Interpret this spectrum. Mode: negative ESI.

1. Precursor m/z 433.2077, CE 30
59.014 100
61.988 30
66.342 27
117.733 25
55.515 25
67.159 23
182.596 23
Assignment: Best ion formula, uncertain: C20H33O10-. This scan alone may not settle the call. Some main peaks are unassigned, so the spectrum may be mixed. Retention time: 28.3 min.

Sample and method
Organism or sample type: Caenorhabditis elegans
Mass spectrometer: Thermo Orbitrap ID-X Tribrid
Medium: NGM plates with OP50, 51 mM NaCl
Material: whole worms (day 1 adults)
Method: negative mode lipidomics, C18
Time: day 1 adult
Genotype: osm-8(dr170) mutant
Sample: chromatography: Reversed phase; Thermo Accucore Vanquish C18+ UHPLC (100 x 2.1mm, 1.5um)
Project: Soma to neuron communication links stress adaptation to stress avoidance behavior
